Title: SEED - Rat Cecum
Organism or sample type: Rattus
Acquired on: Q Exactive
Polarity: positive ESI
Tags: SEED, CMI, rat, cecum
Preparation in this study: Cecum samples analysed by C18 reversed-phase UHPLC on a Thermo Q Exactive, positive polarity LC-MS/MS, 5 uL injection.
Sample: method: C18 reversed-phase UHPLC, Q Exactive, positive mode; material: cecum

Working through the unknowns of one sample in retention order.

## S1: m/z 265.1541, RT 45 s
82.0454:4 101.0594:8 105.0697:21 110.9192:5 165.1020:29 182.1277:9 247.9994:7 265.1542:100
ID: Best ion formula, uncertain: C14H21N2O3+. (p = 0.60).
Peak formulas, by exact mass: 101.0594 C5H9O2+ | 105.0697 C8H9+ | 165.1020 C9H13N2O+ | 265.1542 C14H21N2O3+ precursor

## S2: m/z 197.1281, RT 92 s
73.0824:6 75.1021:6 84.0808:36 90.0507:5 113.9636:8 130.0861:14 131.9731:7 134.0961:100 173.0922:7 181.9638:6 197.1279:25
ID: [M+H]+ of C10H16N2O2; best candidate, uncertain: alpha-Amino-1H-pyrrole-1-hexanoic acid, NC(CCCCn1cccc1)C(=O)O. (p = 0.70).
Peak formulas, by exact mass: 84.0808 C5H10N+ | 130.0861 C6H12NO2+ | 134.0961 C9H12N+ | 197.1279 C10H17N2O2+ precursor
Ranked candidates for C10H16N2O2 [M+H]+: 0.70 alpha-Amino-1H-pyrrole-1-hexanoic acid, NC(CCCCn1cccc1)C(=O)O | 0.30 something else

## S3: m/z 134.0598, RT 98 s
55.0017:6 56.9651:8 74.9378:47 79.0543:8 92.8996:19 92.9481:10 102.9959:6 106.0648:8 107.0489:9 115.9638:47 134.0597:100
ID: The ion is C8H8NO+. A better scan would help confirm this.

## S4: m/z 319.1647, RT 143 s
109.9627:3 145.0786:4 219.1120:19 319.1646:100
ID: Ion C17H23N2O4+, likely [M+H]+ of C17H22N2O4; structure open. (p = 0.81).
Peak formulas, by exact mass: 219.1120 C12H15N2O2+ | 319.1646 C17H23N2O4+ precursor

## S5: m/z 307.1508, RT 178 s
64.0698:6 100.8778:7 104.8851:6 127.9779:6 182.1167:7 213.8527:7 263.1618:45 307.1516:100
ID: Best ion formula, uncertain: C15H24NaO5+. (p = 0.84).
Peak formulas, by exact mass: 263.1618 C14H24NaO3+ | 307.1516 C15H24NaO5+ precursor

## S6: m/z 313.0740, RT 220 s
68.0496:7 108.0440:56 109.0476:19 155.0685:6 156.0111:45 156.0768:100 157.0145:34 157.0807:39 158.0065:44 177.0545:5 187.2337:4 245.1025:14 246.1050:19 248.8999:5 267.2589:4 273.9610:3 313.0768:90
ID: Fragments with one fitting formula: 156.0768 C6H10N3O2+, 108.0440 C6H6NO+, 68.0496 C4H6N+.

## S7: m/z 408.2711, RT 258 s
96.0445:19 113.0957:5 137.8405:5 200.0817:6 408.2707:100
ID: Best ion formula, uncertain: C21H39NNaO5+. A better scan would help confirm this. (p = 0.75).
Peak formulas, by exact mass: 96.0445 C5H6NO+ | 113.0957 C7H13O+ | 408.2707 C21H39NNaO5+ precursor

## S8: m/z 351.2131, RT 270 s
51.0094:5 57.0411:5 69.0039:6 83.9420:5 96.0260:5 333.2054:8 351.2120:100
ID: Best ion formula, uncertain: C18H32NaO5+. A better scan would help confirm this.

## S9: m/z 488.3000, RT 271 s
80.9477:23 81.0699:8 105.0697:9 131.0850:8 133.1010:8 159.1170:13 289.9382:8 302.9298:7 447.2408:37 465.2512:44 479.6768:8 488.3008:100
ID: Best ion formula, uncertain: C28H42NO6+. A better scan would help confirm this.

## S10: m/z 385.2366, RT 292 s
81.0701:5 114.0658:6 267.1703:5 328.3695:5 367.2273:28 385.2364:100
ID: Best ion formula, uncertain: C24H33O4+. (p = 0.89).
Peak formulas, by exact mass: 81.0701 C6H9+ | 367.2273 C24H31O3+ | 385.2364 C24H33O4+ precursor
Ranked candidates for C24H32O4 [M+H]+: 0.12 CC12CCC(=O)CC1CCC1C2CCC2(C)C(c3ccc(=O)oc3)CCC12O | 0.88 something else

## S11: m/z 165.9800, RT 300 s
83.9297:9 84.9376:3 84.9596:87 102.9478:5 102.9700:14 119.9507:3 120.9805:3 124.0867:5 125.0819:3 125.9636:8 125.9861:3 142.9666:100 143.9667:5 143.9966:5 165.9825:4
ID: Reads as inorganic or metal-containing ion. (p = 0.80)

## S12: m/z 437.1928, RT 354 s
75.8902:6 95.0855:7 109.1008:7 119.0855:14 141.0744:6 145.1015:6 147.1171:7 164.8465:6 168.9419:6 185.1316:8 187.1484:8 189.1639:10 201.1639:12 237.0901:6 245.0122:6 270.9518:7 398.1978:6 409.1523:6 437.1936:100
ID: Best ion formula, uncertain: C24H30NaO6+. (p = 0.63).
Peak formulas, by exact mass: 95.0855 C7H11+ | 109.1008 C8H13+ | 119.0855 C9H11+ | 145.1015 C11H13+ | 147.1171 C11H15+ | 185.1316 C14H17+ | 187.1484 C14H19+ | 189.1639 C14H21+ | 201.1639 C15H21+ | 237.0901 C16H13O2+ | 437.1936 C24H30NaO6+ precursor

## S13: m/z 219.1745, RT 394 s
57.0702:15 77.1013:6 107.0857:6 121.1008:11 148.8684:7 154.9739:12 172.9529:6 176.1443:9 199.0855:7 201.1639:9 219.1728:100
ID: Ion C15H23O+, likely [M+H]+ of C15H22O; structure open.

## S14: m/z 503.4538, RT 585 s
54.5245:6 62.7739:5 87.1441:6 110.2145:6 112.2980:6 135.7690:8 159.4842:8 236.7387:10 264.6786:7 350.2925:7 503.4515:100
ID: The ion is C30H60N2NaO2+. Another ion of the same compound would help confirm this.

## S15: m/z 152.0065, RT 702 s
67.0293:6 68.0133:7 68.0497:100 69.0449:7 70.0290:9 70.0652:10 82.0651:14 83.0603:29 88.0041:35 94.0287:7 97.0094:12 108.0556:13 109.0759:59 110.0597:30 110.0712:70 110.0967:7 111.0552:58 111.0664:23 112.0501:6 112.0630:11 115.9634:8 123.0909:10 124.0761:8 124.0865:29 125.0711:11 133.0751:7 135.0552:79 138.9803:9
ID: No annotation.
